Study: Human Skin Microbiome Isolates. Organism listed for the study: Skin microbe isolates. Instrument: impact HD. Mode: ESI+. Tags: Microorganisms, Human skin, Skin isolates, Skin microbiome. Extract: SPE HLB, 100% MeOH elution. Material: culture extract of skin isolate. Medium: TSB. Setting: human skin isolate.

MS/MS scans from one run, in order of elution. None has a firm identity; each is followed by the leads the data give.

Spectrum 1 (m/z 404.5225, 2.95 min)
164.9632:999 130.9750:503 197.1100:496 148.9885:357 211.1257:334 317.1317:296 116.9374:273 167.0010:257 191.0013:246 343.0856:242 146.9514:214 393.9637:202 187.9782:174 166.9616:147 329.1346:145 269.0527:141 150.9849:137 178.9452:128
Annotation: Likely inorganic or metal-containing ion. A better scan would help confirm this.

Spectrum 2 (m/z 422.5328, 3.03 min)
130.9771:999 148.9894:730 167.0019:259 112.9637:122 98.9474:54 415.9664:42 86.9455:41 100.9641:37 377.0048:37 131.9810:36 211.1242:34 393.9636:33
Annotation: Likely inorganic or metal-containing ion.

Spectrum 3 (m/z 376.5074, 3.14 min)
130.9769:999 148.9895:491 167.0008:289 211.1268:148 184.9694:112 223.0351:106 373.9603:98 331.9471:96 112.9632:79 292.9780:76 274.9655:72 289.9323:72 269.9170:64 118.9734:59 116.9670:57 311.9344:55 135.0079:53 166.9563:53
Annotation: Likely inorganic or metal-containing ion. A better scan would help confirm this.

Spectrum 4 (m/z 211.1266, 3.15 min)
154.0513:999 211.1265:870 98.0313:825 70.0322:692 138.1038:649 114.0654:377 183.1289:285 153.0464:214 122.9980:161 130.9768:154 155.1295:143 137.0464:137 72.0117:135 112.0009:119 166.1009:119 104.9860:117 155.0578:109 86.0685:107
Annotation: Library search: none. No formula scored well.

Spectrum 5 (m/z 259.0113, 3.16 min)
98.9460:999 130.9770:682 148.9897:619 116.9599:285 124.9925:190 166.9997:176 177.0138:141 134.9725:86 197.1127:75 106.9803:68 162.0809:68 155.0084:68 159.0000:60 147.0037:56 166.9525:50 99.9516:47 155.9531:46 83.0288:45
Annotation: Likely inorganic or metal-containing ion.

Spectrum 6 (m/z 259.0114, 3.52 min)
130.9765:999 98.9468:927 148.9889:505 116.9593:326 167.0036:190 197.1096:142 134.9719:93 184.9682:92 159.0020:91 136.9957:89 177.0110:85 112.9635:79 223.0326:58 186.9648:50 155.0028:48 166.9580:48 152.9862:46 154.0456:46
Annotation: Likely inorganic or metal-containing ion.

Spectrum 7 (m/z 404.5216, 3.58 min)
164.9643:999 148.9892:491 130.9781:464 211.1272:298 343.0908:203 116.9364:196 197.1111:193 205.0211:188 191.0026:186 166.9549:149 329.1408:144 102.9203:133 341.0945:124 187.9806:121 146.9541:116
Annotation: Likely inorganic or metal-containing ion. A better scan would help confirm this.

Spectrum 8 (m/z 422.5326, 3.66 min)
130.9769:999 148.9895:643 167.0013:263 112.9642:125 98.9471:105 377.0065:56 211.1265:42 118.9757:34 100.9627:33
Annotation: Likely inorganic or metal-containing ion.

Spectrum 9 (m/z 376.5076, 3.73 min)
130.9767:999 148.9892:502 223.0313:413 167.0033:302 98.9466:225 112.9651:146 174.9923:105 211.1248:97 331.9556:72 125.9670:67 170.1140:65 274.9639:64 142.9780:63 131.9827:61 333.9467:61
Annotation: Likely inorganic or metal-containing ion. A better scan would help confirm this.

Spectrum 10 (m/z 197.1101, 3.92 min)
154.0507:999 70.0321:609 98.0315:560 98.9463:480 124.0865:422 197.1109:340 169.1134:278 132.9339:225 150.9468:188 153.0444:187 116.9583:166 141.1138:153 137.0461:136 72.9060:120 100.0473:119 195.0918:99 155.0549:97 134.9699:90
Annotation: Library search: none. No formula scored well.

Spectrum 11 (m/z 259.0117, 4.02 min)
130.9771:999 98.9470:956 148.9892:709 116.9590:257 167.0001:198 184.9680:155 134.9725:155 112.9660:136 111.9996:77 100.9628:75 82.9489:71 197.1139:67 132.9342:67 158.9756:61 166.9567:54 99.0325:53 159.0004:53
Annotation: Likely inorganic or metal-containing ion.

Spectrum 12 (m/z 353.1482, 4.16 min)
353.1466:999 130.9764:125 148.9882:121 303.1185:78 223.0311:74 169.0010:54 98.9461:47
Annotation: Tentative composition C18H22N2NaO4+. A better scan would help confirm this.

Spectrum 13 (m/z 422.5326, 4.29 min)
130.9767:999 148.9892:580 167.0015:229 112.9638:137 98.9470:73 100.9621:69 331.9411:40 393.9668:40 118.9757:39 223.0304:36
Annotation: Likely inorganic or metal-containing ion.

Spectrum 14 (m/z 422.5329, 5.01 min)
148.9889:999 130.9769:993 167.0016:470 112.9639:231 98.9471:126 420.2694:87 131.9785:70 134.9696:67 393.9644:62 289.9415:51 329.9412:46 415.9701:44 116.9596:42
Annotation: Likely inorganic or metal-containing ion.

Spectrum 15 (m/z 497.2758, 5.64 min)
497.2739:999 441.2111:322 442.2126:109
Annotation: Tentative composition C26H34N8NaO+. A better scan would help confirm this.
Peaks:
497.2739 precursor
441.2111 C22H26N8NaO+ (loss of C4H8)
